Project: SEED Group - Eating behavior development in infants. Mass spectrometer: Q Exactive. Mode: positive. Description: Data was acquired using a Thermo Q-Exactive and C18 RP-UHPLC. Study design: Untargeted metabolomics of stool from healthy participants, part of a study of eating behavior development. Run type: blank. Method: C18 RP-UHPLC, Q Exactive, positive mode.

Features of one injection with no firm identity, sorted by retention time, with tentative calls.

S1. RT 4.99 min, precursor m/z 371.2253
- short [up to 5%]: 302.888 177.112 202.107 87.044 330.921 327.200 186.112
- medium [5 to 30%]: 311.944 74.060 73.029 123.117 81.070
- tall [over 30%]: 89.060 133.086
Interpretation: [M+H]+ of C16H34O9, probably Octaethylene glycol, OCCOCCOCCOCCOCCOCCOCCOCCO.
Peak assignments: 73.029 C3H5O2+ | 81.070 C6H9+ | 89.060 C4H9O2+ from *CCOCCO | 123.117 C9H15+ | 133.086 C6H13O3+ from *CCOCCOCCO | 177.112 C8H17O4+ from *CCOCCOCCOCCO
Structure candidates for C16H34O9 [M+H]+, most likely first: Octaethylene glycol, OCCOCCOCCOCCOCCOCCOCCOCCO: 0.87 | other: 0.13

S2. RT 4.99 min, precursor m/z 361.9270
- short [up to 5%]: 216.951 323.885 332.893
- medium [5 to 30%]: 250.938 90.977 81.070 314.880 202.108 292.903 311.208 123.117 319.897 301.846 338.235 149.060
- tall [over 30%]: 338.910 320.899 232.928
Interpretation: Likely inorganic or metal-containing ion.

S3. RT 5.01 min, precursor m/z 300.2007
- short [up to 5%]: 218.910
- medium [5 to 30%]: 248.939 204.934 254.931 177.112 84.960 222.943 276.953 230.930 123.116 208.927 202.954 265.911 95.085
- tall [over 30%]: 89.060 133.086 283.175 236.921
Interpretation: [M+NH4]+ of C12H26O7, probably Hexaethylene glycol, OCCOCCOCCOCCOCCOCCO.
Peak assignments: 89.060 C4H9O2+ from *CCOCCO | 95.085 C7H11+ | 123.116 C9H15+ | 133.086 C6H13O3+ from *CCOCCOCCO | 283.175 C12H27O7+ loss of NH3
Structure candidates for C12H26O7 [M+NH4]+, most likely first: Hexaethylene glycol, OCCOCCOCCOCCOCCOCCO: 0.80 | other: 0.20

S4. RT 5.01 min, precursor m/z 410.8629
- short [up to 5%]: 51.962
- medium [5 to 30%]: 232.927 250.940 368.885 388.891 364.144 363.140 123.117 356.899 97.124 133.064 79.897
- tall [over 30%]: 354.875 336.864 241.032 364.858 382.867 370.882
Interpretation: Likely inorganic or metal-containing ion.

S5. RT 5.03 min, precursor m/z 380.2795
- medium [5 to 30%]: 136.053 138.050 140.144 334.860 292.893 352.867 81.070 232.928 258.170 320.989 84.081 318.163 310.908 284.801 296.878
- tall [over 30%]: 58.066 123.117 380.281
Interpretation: Composition C22H38NO4+; not identified further. A better scan would help confirm this.
Peak assignments: 58.066 C3H8N+ | 81.070 C6H9+ | 84.081 C5H10N+ | 123.117 C9H15+ | 136.053 C8H8O2+• | 140.144 C9H18N+ | 258.170 C13H24NO4+ | 380.281 C22H38NO4+ precursor

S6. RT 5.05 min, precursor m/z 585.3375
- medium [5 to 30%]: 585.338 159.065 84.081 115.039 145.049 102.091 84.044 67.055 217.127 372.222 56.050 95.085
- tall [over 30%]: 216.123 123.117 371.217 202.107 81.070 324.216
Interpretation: Ion formula probably C29H49N2O10+.
Peak assignments: 56.050 C3H6N+ | 67.055 C5H7+ | 81.070 C6H9+ | 84.044 C4H6NO+ | 84.081 C5H10N+ | 95.085 C7H11+ | 102.091 C5H12NO+ | 115.039 C5H7O3+ | 123.117 C9H15+ | 145.049 C6H9O4+ | 159.065 C7H11O4+ | 202.107 C9H16NO4+ | 216.123 C10H18NO4+ | 324.216 C18H30NO4+ | 371.217 C18H31N2O6+ | 585.338 C29H49N2O10+ precursor

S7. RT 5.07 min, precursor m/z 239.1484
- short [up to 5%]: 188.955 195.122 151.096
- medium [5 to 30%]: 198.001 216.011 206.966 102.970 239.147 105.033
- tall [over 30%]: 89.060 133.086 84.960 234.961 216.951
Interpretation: [M+H]+ of C10H22O6, probably pentaethylene glycol, OCCOCCOCCOCCOCCO. Some main peaks are unassigned, so the spectrum may be mixed.

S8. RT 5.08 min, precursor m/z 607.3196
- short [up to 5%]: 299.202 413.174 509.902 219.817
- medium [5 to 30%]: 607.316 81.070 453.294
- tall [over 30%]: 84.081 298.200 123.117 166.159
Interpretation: Fragments with one fitting formula: 166.159 C11H20N+, 123.117 C9H15+, 84.081 C5H10N+, 81.070 C6H9+. Commonly read as 84.081 (lysine or pipecolate immonium), though other structures fit.

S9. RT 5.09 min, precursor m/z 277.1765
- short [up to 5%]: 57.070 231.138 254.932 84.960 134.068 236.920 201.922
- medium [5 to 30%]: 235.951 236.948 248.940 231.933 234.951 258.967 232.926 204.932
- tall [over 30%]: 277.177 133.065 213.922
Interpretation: Ion formula probably C15H26NaO3+. A better scan would help confirm this.

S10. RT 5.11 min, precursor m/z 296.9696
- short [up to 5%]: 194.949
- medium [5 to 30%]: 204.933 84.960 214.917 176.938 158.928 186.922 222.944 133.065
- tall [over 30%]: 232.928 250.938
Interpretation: Likely inorganic or metal-containing ion.

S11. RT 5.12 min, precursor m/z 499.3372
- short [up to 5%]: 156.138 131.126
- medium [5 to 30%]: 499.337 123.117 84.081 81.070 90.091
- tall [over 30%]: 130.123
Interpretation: Tentative formulas, best first: C26H47N2O7+ 0.71. Under C26H47N2O7+: peaks explained: 156.138 C9H18NO+, 130.123 C7H16NO+, 123.117 C9H15+, 90.091 C4H12NO+, 84.081 C5H10N+, 81.070 C6H9+.

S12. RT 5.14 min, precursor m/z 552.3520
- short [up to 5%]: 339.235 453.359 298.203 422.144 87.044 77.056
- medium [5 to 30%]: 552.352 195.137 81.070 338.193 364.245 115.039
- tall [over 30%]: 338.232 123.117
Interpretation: Tentative formulas, best first: C30H50NO8+ 0.73. Under C30H50NO8+: fragment formulas: 338.232 C19H32NO4+, 195.137 C12H19O2+, 123.117 C9H15+, 115.039 C5H7O3+, 87.044 C4H7O2+, 81.070 C6H9+.

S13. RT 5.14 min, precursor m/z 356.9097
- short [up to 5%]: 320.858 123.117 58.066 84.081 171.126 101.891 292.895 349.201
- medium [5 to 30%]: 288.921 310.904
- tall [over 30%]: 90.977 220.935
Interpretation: Likely inorganic or metal-containing ion. A better scan would help confirm this.

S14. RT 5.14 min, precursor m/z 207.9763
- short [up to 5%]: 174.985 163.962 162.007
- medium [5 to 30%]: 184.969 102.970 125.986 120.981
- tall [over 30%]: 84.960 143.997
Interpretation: Likely inorganic or metal-containing ion.

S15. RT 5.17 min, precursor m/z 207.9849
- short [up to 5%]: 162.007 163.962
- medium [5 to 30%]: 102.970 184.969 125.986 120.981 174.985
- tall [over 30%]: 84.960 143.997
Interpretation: Likely inorganic or metal-containing ion.

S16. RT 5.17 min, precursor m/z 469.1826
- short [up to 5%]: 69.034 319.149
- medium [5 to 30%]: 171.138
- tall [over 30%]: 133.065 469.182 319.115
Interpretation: Fragments with one fitting formula: 171.138 C10H19O2+.

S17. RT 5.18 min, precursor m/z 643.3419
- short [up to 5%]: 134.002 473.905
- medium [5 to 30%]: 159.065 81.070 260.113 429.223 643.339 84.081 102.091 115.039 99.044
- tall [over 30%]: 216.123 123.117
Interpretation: Fragments with one fitting formula: 159.065 C7H11O4+, 123.117 C9H15+, 115.039 C5H7O3+, 102.091 C5H12NO+, 99.044 C5H7O2+, 84.081 C5H10N+, 81.070 C6H9+. Tentative formulas, best first: C31H51N2O12+ 0.14.

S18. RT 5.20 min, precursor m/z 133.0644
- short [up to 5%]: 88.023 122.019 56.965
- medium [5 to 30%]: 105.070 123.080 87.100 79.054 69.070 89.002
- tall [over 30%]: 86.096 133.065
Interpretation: Mass differences fit CO to 105.070. Fragments with one fitting formula: 105.070 C8H9+, 86.096 C5H12N+, 79.054 C6H7+, 69.070 C5H9+. Commonly read as 86.096 (leucine or isoleucine immonium), though other structures fit.

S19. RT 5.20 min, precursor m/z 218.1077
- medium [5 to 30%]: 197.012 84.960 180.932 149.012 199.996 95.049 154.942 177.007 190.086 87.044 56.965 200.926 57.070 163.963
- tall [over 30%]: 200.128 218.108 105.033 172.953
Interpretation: Unassigned.

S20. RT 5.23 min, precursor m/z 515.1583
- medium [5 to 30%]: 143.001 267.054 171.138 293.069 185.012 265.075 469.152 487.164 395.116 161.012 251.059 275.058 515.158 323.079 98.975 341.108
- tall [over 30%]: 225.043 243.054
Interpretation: Mass differences fit CO to 487.164, CH2O2 to 469.152. Fragments with one fitting formula: 171.138 C10H19O2+.

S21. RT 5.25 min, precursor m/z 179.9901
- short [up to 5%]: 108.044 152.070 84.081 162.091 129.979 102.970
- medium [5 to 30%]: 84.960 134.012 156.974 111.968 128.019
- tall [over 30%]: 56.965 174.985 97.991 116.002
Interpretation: Likely calcium adduct ion: CaC5H6N3S+.

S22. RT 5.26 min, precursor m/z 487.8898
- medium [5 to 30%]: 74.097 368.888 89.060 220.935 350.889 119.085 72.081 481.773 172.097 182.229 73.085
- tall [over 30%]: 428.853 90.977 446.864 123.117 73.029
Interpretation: Likely inorganic or metal-containing ion.

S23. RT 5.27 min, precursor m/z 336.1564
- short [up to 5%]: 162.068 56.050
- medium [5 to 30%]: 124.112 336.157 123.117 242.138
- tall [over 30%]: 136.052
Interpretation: Ion formula probably C15H27ClNO5+.
Peak assignments: 123.117 C9H15+ | 124.112 C8H14N+ | 136.052 C5H11ClNO+ | 242.138 C12H20NO4+ loss of C3H7ClO | 336.157 C15H27ClNO5+ precursor
Structure candidates for C15H26ClNO5 [M+H]+, most likely first: CC1(C)CC(OC(=O)CCC(=O)O)CC(C)(C)N1OCCCl (in silico): 0.15 | other: 0.85

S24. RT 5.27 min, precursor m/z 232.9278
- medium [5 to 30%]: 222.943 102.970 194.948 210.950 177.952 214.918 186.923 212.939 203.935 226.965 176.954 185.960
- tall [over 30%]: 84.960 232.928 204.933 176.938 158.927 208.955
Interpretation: Likely inorganic or metal-containing ion.

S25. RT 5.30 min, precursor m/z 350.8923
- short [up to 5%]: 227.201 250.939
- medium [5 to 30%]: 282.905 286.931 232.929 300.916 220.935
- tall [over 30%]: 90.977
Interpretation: Likely inorganic or metal-containing ion.
